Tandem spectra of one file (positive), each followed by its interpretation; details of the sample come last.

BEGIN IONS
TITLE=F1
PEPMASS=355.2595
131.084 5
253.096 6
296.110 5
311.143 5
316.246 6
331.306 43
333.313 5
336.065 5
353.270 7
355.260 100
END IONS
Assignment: The ion is C22H36NaO2+. This ion alone may not settle the call. Retention time: 478 s.

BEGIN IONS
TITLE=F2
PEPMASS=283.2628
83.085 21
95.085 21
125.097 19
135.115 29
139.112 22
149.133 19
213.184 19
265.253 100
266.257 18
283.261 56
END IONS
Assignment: The ion is C18H35O2+. Retention time: 479 s.

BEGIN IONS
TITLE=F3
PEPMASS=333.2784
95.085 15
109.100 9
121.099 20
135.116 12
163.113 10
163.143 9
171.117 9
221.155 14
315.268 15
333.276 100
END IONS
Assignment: The ion is C22H37O2+. Retention time: 480 s.

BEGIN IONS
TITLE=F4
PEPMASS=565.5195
85.102 8 C6H13+
111.117 6 C8H15+
213.188 8
247.239 21
265.252 100 C18H33O+
283.262 98 C18H35O2+
284.268 12
529.502 17
547.517 23
548.502 11
END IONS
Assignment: Best ion formula, uncertain: C36H69O4+. This ion alone may not settle the call. Estimated probability 0.77. Retention time: 481 s.

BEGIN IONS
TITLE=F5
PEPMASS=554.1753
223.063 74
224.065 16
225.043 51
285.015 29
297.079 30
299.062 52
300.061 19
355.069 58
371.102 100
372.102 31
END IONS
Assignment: Reads as siloxane background ion. Estimated probability 0.95. Retention time: 481 s.

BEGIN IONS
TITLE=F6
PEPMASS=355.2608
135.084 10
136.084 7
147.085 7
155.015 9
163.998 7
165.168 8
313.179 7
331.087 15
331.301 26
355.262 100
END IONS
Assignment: The ion is C22H36NaO2+. This ion alone may not settle the call. Retention time: 481 s.

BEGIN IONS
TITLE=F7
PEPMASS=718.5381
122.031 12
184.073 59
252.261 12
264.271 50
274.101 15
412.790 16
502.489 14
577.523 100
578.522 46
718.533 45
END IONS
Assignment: The ion is C39H77NO8P+. Retention time: 486 s.

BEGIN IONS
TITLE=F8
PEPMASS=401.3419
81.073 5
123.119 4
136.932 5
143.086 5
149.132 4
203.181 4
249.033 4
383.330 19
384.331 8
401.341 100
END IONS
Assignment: Likely formula C27H44O2 ([M+H]+, ion C27H45O2+). Retention time: 488 s.

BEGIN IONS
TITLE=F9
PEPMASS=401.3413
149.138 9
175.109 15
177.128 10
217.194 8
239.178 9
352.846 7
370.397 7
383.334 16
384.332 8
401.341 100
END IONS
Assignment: Best ion formula, uncertain: C27H45O2+. Retention time: 490 s.

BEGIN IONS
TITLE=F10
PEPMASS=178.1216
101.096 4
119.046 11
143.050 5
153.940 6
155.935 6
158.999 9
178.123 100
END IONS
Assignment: Best ion formula, uncertain: C11H16NO+. This scan alone may not settle the call. Retention time: 490 s.

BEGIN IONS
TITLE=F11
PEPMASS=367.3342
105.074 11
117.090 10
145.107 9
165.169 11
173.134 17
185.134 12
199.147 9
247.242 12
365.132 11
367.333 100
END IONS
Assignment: Best ion formula, uncertain: C27H43+. This scan alone may not settle the call. Retention time: 495 s.

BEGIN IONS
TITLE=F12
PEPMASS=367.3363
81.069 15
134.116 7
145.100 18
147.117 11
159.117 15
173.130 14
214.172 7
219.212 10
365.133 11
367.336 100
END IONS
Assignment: Best ion formula, uncertain: C27H43+. Retention time: 498 s.

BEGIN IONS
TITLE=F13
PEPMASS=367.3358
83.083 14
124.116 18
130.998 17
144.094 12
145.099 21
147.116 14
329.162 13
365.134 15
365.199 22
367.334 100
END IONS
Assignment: Best ion formula, uncertain: C27H43+. This scan alone may not settle the call. Some main peaks are unassigned, so the spectrum may be mixed. Retention time: 499 s.

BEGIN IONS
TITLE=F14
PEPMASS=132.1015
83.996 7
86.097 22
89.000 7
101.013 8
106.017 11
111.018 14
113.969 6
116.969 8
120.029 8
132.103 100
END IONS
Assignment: The ion is C6H14NO2+. This scan alone may not settle the call. Retention time: 508 s.

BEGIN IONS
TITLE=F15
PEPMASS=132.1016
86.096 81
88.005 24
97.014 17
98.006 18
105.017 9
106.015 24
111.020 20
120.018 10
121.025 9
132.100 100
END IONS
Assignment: The ion is C6H14NO2+. This scan alone may not settle the call. Retention time: 509 s.

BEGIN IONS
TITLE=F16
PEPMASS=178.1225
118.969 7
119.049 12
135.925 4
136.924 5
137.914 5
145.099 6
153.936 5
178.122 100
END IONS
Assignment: Best ion formula, uncertain: C11H16NO+. Retention time: 523 s.

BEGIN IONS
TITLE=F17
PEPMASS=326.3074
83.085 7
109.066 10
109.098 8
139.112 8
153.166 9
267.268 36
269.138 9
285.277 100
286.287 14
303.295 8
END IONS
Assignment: By mass alone: 139.112 C9H15O+, 83.085 C6H11+. Retention time: 540 s.

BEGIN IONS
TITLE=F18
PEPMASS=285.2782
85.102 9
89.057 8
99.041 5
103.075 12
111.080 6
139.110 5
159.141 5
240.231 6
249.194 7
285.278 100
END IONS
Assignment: Likely formula C18H36O2 ([M+H]+, ion C18H37O2+). Retention time: 540 s.

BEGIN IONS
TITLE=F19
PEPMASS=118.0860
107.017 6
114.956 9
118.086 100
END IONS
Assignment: Best ion formula, uncertain: C5H12NO2+. Retention time: 541 s.

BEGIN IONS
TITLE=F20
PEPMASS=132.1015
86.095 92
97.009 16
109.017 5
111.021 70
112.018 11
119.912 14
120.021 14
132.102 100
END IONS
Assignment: The ion is C6H14NO2+. Retention time: 541 s.

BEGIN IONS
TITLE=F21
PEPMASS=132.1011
86.096 100 C5H12N+ loss of CH2O2
97.011 18
106.019 10
111.019 7
121.961 26
132.101 43 precursor
END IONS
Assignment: Best ion formula, uncertain: C6H14NO2+. Estimated probability 0.54. Retention time: 541 s.
Candidates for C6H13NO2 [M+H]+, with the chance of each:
- Leucine, CC(C)CC(N)C(=O)O: 36%
- other: 64%

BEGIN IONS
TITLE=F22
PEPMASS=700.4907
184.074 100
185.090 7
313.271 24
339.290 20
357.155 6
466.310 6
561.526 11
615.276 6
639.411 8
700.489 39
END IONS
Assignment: Best ion formula, uncertain: C38H71NO8P+. Retention time: 548 s.

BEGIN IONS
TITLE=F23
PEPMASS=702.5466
124.995 4
165.157 5
184.073 100 C5H15NO4P+
313.272 32 C19H37O3+
339.288 20 C21H39O3+
364.263 10 C25H34NO+
561.526 13
562.532 8 C33H73NO3P+
699.479 7
700.491 14
END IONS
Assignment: Best ion formula, uncertain: C39H77NO7P+. This scan alone may not settle the call. Estimated probability 0.79. Retention time: 553 s.

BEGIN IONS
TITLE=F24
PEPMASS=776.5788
86.094 5
125.001 6
184.073 100 C5H15NO4P+
385.272 4
415.329 5
693.991 7
759.561 5
774.595 8
776.584 36 precursor
END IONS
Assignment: A weak lead: PC 34:1;O, C42H82NO9P, [M+H]+. Estimated probability 0.52. Retention time: 556 s.

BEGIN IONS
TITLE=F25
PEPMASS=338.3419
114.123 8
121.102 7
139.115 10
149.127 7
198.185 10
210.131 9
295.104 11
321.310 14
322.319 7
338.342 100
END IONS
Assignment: Best ion formula, uncertain: C22H44NO+. Retention time: 558 s.

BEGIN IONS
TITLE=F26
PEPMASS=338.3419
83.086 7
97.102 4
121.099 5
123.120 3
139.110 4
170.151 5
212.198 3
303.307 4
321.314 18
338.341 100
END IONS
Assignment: Likely formula C22H43NO ([M+H]+, ion C22H44NO+). Retention time: 559 s.

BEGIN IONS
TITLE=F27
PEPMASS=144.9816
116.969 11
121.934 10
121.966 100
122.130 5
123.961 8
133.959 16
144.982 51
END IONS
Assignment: Reads as inorganic or metal-containing ion. Estimated probability 0.80. Retention time: 564 s.

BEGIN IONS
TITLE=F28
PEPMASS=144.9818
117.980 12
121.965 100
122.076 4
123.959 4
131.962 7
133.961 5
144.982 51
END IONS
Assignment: Reads as inorganic or metal-containing ion. Estimated probability 0.80. Retention time: 566 s.

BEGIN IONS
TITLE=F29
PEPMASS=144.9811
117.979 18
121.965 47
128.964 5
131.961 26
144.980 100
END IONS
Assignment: Reads as inorganic or metal-containing ion. Estimated probability 0.80. Retention time: 568 s.

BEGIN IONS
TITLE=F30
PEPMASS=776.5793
184.073 100 C5H15NO4P+
185.078 6
776.580 31 precursor
END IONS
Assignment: Probably PC 34:1;O, C42H82NO9P, as [M+H]+. Estimated probability 0.70. Retention time: 578 s.

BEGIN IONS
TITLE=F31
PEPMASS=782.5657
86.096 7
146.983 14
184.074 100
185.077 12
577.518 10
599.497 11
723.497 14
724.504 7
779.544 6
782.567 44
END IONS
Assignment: Best ion formula, uncertain: C44H81NO8P+. Retention time: 587 s.

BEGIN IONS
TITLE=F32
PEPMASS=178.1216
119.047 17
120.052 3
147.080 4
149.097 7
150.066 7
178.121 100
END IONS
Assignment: The ion is C11H16NO+. This scan alone may not settle the call. Retention time: 588 s.

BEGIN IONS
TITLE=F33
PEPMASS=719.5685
101.070 5
124.999 7 C2H6O4P+
184.072 100 C5H15NO4P+
185.077 8
577.522 9
683.235 12
719.570 31 precursor
END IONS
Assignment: Likely formula C39H79N2O7P ([M+H]+, ion C39H80N2O7P+). Estimated probability 0.85. Retention time: 592 s.

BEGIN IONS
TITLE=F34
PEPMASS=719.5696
101.071 4 C4H9N2O+
124.999 5 C2H6O4P+
184.073 100 C5H15NO4P+
185.077 7
577.522 11
719.572 35 precursor
END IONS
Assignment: Likely formula C39H79N2O7P ([M+H]+, ion C39H80N2O7P+). Estimated probability 0.88. Retention time: 593 s.

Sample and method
Species: Mus musculus
MS platform: Bruker impact HD (Q-TOF)
Study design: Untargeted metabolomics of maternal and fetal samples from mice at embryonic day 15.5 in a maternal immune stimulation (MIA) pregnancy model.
Time: embryonic day 15.5
Title: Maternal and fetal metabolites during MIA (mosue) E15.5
Keywords: pregnancy, microbiome, fetomaternal, E15.5
